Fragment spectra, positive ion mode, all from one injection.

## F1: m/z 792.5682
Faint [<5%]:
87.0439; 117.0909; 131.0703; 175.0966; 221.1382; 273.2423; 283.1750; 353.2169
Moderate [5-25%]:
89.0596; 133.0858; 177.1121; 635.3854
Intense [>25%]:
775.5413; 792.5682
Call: C38H82NO15+; most likely C38H78O15 as [M+NH4]+. No structure assigned. Class: Organooxygen compounds. Confidence 0.88. RT 14.9 min.
Assigned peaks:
  m/z 792.5682 C38H82NO15+ (precursor)
  m/z 775.5413 C38H79O15+
  m/z 635.3854 C28H59O15+
  m/z 353.2169 C16H33O8+
  m/z 283.1750 C12H27O7+
  m/z 273.2423 C16H33O3+
  m/z 221.1382 C10H21O5+
  m/z 177.1121 C8H17O4+
  m/z 175.0966 C8H15O4+
  m/z 133.0858 C6H13O3+
  m/z 131.0703 C6H11O3+
  m/z 117.0909 C6H13O2+
  m/z 89.0596 C4H9O2+
  m/z 87.0439 C4H7O2+
Candidates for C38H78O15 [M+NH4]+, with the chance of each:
  CCCCCCCCCCOCCOCCOCCOCCOCCOCCOCCOCCOCCOCCOCCOCCOCCOCCO: 0.49
  none of these: 0.51

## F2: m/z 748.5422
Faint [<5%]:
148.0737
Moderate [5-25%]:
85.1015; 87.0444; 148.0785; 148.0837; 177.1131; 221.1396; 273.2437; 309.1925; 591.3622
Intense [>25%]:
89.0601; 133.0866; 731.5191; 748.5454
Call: C36H78NO14+; most likely C36H74O14 as [M+NH4]+. No structure assigned. RT 14.9 min.

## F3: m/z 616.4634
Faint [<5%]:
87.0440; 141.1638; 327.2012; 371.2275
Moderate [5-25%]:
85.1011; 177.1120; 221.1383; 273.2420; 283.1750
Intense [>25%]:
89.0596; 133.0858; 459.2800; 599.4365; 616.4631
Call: [M+NH4]+ of C30H62O11; a weak lead is CCCCCCCCCCOCCOCCOCCOCCOCCOCCOCCOCCOCCOCCO or something close to it. Confidence 0.54. RT 14.9 min.
Assigned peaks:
  m/z 616.4631 C30H66NO11+ (precursor)
  m/z 599.4365 C30H63O11+
  m/z 459.2800 C20H43O11+
  m/z 371.2275 C16H35O9+
  m/z 327.2012 C14H31O8+
  m/z 283.1750 C12H27O7+
  m/z 273.2420 C16H33O3+
  m/z 221.1383 C10H21O5+
  m/z 177.1120 C8H17O4+
  m/z 141.1638 C10H21+
  m/z 133.0858 C6H13O3+
  m/z 89.0596 C4H9O2+
  m/z 87.0440 C4H7O2+
  m/z 85.1011 C6H13+
Candidates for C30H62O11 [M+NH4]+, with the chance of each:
  CCCCCCCCCCOCCOCCOCCOCCOCCOCCOCCOCCOCCOCCO: 0.54
  none of these: 0.46

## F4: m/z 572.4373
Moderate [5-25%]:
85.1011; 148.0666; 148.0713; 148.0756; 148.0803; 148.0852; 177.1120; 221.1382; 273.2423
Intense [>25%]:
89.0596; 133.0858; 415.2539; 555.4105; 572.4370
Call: [M+NH4]+ of C28H58O10; a weak lead is CCCCCCCCCCOCCOCCOCCOCCOCCOCCOCCOCCOCCO or something close to it. Class: Organooxygen compounds. Confidence 0.53. RT 14.9 min.
Assigned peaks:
  m/z 572.4370 C28H62NO10+ (precursor)
  m/z 555.4105 C28H59O10+
  m/z 415.2539 C18H39O10+
  m/z 273.2423 C16H33O3+
  m/z 221.1382 C10H21O5+
  m/z 177.1120 C8H17O4+
  m/z 133.0858 C6H13O3+
  m/z 89.0596 C4H9O2+
  m/z 85.1011 C6H13+
Candidates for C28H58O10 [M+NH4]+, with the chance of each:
  CCCCCCCCCCOCCOCCOCCOCCOCCOCCOCCOCCOCCO: 0.53
  CC(C)CCCCCCCOCCOCCOCCOCCOCCOCCOCCOCCOCCO: 0.04
  none of these: 0.43

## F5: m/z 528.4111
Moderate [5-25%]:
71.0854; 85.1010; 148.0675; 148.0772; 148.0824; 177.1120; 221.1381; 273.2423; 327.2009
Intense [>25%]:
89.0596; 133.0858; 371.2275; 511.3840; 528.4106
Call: [M+NH4]+ of C26H54O9; a weak lead is CCCCCCCCCCOCCOCCOCCOCCOCCOCCOCCOCCO or something close to it. Confidence 0.59. RT 14.9 min.
Assigned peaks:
  m/z 528.4106 C26H58NO9+ (precursor)
  m/z 511.3840 C26H55O9+
  m/z 371.2275 C16H35O9+
  m/z 327.2009 C14H31O8+
  m/z 273.2423 C16H33O3+
  m/z 221.1381 C10H21O5+
  m/z 177.1120 C8H17O4+
  m/z 133.0858 C6H13O3+
  m/z 89.0596 C4H9O2+
  m/z 85.1010 C6H13+
  m/z 71.0854 C5H11+
Candidates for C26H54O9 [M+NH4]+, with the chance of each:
  CCCCCCCCCCOCCOCCOCCOCCOCCOCCOCCOCCO: 0.59
  CC(C)CCCCCCCOCCOCCOCCOCCOCCOCCOCCOCCO: 0.04
  none of these: 0.37

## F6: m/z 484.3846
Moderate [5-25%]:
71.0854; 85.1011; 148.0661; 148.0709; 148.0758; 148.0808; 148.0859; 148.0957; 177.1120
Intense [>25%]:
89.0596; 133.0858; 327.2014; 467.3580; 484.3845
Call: Best ion formula, uncertain: C24H54NO8+. This spectrum alone may not be enough to confirm it. Confidence 0.81. RT 14.9 min.
Assigned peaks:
  m/z 484.3845 C24H54NO8+ (precursor)
  m/z 467.3580 C24H51O8+
  m/z 327.2014 C14H31O8+
  m/z 177.1120 C8H17O4+
  m/z 133.0858 C6H13O3+
  m/z 89.0596 C4H9O2+
  m/z 85.1011 C6H13+
  m/z 71.0854 C5H11+
Candidates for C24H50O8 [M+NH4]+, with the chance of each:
  CCCCCCCCCCC(O)COCCOCCOCCOCCOCCOCCO: 0.35
  OCCCCCCCCCCCCOCCOCCOCCOCCOCCOCCO: 0.03
  none of these: 0.62

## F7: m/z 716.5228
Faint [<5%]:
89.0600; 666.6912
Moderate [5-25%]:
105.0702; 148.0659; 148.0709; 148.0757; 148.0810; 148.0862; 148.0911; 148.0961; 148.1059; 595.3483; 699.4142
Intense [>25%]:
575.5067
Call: Best ion formula, uncertain: C39H75NO8P+. RT 15.0 min.

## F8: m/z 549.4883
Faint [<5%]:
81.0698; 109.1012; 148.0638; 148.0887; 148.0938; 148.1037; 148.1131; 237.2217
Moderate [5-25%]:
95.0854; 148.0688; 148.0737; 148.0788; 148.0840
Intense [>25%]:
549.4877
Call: Fragments with one fitting formula: 109.1012 C8H13+, 95.0854 C7H11+, 81.0698 C6H9+. RT 15.1 min.

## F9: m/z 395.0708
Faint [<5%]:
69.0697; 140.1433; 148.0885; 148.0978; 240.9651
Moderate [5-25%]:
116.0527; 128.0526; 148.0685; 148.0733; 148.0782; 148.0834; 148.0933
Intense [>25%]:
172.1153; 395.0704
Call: Fragments with one fitting formula: 140.1433 C9H18N+, 69.0697 C5H9+. RT 15.2 min.

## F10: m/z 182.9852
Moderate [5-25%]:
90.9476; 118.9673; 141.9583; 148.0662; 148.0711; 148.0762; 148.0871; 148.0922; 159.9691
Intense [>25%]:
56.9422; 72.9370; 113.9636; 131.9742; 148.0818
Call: Reads as inorganic or metal-containing ion. This scan alone may not settle the call. Confidence 0.78. RT 15.9 min.

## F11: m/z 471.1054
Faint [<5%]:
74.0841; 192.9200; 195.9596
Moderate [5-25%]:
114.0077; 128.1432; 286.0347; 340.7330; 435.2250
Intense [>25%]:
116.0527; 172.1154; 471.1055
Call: Reads as aluminium adduct ion (AlC17H25O12Na+). Confidence 0.61. RT 16.0 min.

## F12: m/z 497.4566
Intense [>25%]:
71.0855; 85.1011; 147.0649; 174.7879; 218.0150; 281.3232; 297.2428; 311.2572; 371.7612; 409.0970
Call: Best ion formula, uncertain: C31H61O4+. Confidence 0.89. RT 16.2 min.
Assigned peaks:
  m/z 311.2572 C19H35O3+
  m/z 297.2428 C18H33O3+
  m/z 147.0649 C6H11O4+
  m/z 85.1011 C6H13+
  m/z 71.0855 C5H11+

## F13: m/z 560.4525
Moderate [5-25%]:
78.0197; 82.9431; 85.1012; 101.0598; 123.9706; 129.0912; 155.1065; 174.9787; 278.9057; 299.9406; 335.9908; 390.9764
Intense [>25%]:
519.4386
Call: Fragments with one fitting formula: 155.1065 C9H15O2+, 129.0912 C7H13O2+, 101.0598 C5H9O2+, 85.1012 C6H13+. RT 16.2 min.

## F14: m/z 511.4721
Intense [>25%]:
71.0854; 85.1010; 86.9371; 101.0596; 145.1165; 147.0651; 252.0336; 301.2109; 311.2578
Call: Best ion formula, uncertain: C32H63O4+. Class: Fatty Acyls. Confidence 0.87. RT 17.2 min.
Assigned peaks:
  m/z 311.2578 C19H35O3+
  m/z 147.0651 C6H11O4+
  m/z 101.0596 C5H9O2+
  m/z 85.1010 C6H13+
  m/z 71.0854 C5H11+

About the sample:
Sample origin: Escherichia coli
Instrument: Orbitrap Fusion Lumos
Preparation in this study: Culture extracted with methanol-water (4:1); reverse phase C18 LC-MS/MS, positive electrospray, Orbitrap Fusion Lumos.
Run details: strain: BL21(DE3); extract: methanol-water (4:1); bile acid set: conjugated (TG); genotype: expressing Bifidobacterium bile salt hydrolase; treatment: untreated; method: C18 reverse phase, positive ESI, Orbitrap Fusion Lumos; material: bacterial culture
Data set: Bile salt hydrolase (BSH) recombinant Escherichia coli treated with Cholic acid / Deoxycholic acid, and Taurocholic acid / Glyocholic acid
